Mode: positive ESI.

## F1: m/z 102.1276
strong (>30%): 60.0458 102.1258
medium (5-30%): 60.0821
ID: Best ion formula, uncertain: C6H16N+. tR 0.1 min.

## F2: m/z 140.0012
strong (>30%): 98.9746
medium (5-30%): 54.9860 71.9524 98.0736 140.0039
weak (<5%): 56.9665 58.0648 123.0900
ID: Likely inorganic or metal-containing ion. Estimated probability 0.80. tR 0.1 min.

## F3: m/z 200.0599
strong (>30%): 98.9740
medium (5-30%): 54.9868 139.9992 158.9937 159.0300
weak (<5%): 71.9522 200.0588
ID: Likely calcium adduct ion: CaC7H14NO3+. Estimated probability 0.58. tR 0.2 min.

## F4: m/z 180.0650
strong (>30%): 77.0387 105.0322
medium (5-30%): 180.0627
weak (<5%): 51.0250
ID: The ion is C9H10NO3+. This scan alone may not settle the call. tR 0.4 min.

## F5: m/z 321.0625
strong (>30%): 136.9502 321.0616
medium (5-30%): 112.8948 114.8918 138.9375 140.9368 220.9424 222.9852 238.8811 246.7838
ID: Likely inorganic or metal-containing ion. Estimated probability 0.80. tR 0.4 min.

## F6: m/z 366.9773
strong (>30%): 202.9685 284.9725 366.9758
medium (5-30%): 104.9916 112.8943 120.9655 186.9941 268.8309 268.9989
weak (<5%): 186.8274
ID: Likely inorganic or metal-containing ion. Estimated probability 0.80. tR 0.4 min.

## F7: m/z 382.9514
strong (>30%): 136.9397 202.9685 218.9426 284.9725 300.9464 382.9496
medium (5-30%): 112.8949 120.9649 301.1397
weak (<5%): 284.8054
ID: Likely inorganic or metal-containing ion. Estimated probability 0.80. tR 0.4 min.

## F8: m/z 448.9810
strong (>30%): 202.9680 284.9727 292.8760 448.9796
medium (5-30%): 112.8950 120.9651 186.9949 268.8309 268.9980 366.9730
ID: Likely inorganic or metal-containing ion. Estimated probability 0.80. tR 0.4 min.

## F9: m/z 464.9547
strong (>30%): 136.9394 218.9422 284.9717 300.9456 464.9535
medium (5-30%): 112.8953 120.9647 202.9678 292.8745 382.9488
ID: Likely inorganic or metal-containing ion. Estimated probability 0.80. tR 0.4 min.

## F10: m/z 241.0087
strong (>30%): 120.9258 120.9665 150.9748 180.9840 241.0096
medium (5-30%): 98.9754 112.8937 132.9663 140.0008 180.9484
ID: Likely inorganic or metal-containing ion. Estimated probability 0.80. tR 0.4 min.

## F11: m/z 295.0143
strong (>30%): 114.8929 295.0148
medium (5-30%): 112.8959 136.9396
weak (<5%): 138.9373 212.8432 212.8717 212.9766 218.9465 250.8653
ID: Likely inorganic or metal-containing ion. Estimated probability 0.80. tR 0.4 min.

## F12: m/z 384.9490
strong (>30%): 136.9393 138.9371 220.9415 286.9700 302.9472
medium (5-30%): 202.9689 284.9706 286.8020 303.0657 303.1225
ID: Likely inorganic or metal-containing ion. Estimated probability 0.80. tR 0.4 min.

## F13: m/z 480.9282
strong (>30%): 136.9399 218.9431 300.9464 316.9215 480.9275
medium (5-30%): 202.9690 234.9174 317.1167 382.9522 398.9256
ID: Likely inorganic or metal-containing ion. Estimated probability 0.80. tR 0.4 min.

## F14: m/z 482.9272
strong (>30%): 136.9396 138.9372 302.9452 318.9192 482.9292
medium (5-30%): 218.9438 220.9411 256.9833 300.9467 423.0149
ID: Likely inorganic or metal-containing ion. Estimated probability 0.80. tR 0.4 min.

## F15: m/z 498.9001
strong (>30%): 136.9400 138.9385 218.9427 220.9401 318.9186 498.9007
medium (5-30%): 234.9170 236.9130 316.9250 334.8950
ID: Likely inorganic or metal-containing ion. Estimated probability 0.80. tR 0.5 min.

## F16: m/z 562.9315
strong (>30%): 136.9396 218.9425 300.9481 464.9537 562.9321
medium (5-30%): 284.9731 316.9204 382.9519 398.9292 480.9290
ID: Likely inorganic or metal-containing ion. Estimated probability 0.80. tR 0.5 min.

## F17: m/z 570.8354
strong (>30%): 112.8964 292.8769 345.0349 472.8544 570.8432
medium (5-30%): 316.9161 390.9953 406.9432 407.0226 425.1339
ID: Likely inorganic or metal-containing ion. This scan alone may not settle the call. Estimated probability 0.71. tR 0.5 min.

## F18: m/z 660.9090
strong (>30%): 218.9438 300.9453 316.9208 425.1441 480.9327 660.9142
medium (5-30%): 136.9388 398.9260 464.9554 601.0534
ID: Likely inorganic or metal-containing ion. This scan alone may not settle the call. Estimated probability 0.78. tR 0.5 min.

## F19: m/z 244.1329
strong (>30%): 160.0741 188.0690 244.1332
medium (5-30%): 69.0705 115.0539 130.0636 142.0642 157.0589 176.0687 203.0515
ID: The ion is C15H18NO2+. This scan alone may not settle the call. tR 0.5 min.

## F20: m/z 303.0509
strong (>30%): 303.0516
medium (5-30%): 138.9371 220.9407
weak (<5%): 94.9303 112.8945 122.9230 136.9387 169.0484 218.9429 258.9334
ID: Likely inorganic or metal-containing ion. Estimated probability 0.80. tR 0.5 min.

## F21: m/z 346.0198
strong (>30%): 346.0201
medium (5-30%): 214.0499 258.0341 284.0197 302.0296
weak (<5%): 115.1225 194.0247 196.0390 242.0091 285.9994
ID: Likely metal adduct ion. Estimated probability 0.65. tR 0.5 min.

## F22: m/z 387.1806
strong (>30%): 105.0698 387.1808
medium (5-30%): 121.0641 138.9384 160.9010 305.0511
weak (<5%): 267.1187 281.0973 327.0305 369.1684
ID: [M+H]+ of C22H26O6; best candidate, uncertain: Cc1ccc(C2OC3COC(c4ccc(C)cc4)OC3C(C(O)CO)O2)cc1. This scan alone may not settle the call. Estimated probability 0.56. tR 0.5 min.
Assigned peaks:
  105.0698 = C8H9+
  121.0641 = C8H9O+
  267.1187 = C21H15+ (CH12O6 lost)
  387.1808 = C22H27O6+ precursor
Candidates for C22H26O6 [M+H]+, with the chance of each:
  0.56 Cc1ccc(C2OC3COC(c4ccc(C)cc4)OC3C(C(O)CO)O2)cc1
  0.04 Cc1ccc(COC2OC3COC(c4ccc(C)cc4)OC3C(O)C2O)cc1
  0.40 none of these

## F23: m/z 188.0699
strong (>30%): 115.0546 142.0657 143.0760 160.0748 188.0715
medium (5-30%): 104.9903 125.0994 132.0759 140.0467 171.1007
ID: Best ion formula, uncertain: C11H10NO2+. The call may need more than this one scan. Estimated probability 0.72. tR 0.5 min.
Assigned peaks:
  115.0546 = C9H7+ (C2H3NO2 lost)
  142.0657 = C10H8N+ (CH2O2 lost)
  160.0748 = C10H10NO+ (CO lost)
  188.0715 = C11H10NO2+ precursor

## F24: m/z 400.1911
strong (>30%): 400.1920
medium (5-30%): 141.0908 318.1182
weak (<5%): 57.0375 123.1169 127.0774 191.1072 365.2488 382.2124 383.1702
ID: Fragments with one fitting formula: 123.1169 C9H15+. tR 0.5 min.

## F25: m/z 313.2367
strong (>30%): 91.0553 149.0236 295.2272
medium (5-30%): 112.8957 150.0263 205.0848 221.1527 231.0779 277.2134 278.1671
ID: Mass differences fit H2O to 295.2272. Fragments with one fitting formula: 91.0553 C7H7+. Commonly read as 91.0553 (benzyl or tropylium), though other structures fit. tR 0.6 min.

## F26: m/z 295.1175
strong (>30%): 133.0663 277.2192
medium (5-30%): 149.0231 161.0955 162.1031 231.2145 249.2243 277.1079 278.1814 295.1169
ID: Best ion formula, uncertain: C15H19O6+. This scan alone may not settle the call. tR 0.6 min.

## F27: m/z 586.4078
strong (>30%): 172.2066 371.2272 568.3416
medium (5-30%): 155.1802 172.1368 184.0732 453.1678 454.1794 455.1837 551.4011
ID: Fragments with one fitting formula: 172.2066 C11H26N+, 155.1802 C11H23+. tR 0.6 min.

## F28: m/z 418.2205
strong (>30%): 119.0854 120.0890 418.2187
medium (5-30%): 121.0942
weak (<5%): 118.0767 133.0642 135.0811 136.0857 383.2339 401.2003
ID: Fragments with one fitting formula: 135.0811 C9H11O+, 119.0854 C9H11+. tR 0.6 min.

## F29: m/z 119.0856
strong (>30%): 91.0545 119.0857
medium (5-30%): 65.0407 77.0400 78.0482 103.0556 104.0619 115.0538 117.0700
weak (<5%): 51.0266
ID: Best ion formula, uncertain: C9H11+. The call may need more than this one scan. tR 0.7 min.

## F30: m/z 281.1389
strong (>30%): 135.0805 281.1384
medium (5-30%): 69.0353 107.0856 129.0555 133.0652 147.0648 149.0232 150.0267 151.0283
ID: C15H21O5+; most likely C15H20O5 as [M+H]+. No structure assigned. Estimated probability 0.75. tR 0.7 min.
Assigned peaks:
  107.0856 = C8H11+ (C7H10O5 lost)
  129.0555 = C6H9O3+ (C9H12O2 lost)
  133.0652 = C9H9O+ (C6H12O4 lost)
  135.0805 = C9H11O+ (C6H10O4 lost)
  147.0648 = C6H11O4+ (C9H10O lost)
  149.0232 = C8H5O3+ (C7H16O2 lost)
  281.1384 = C15H21O5+ precursor

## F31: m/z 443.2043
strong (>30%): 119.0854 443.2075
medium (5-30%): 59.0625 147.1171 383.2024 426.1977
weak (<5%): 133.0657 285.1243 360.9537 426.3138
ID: Fragments with one fitting formula: 147.1171 C11H15+, 119.0854 C9H11+. tR 0.8 min.

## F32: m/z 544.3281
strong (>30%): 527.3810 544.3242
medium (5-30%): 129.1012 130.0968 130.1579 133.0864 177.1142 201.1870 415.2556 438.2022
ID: Fragments with one fitting formula: 133.0864 C6H13O3+, 130.1579 C8H20N+, 130.0968 C5H12N3O+. Commonly read as 133.0864 (polyethylene glycol unit), though other structures fit. tR 0.8 min.

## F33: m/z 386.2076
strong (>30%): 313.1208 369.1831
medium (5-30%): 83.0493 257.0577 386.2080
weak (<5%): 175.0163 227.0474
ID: Best ion formula, uncertain: C19H33NO5P+. Estimated probability 0.57. tR 0.8 min.
Assigned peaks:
  83.0493 = C5H7O+
  175.0163 = C6H8O4P+
  257.0577 = C11H14O5P+ (C8H19N lost)
  313.1208 = C15H22O5P+ (C4H11N lost)
  369.1831 = C19H30O5P+ (NH3 lost)
  386.2080 = C19H33NO5P+ precursor

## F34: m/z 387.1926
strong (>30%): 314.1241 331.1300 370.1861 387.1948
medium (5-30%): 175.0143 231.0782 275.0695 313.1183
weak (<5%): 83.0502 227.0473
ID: Mass differences fit C4H8 to 331.1300. Tentative formulas, best first: C21H27N2O5+ (score 0.81, explains 75%). Top candidate: [M+H]+ of C21H26N2O5. If C21H27N2O5+: fragments: 331.1300 C17H19N2O5+, 313.1183 C17H17N2O4+, 83.0502 C5H7O+. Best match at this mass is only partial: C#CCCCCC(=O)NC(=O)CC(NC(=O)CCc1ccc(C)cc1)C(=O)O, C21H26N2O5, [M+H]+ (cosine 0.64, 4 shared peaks). tR 0.8 min.

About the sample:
Organism: Mus musculus
Sample metadata: treatment: high-fat diet, diet reversed to control; material: plasma; strain: C57BL/6; time: 24 weeks of age
Dataset: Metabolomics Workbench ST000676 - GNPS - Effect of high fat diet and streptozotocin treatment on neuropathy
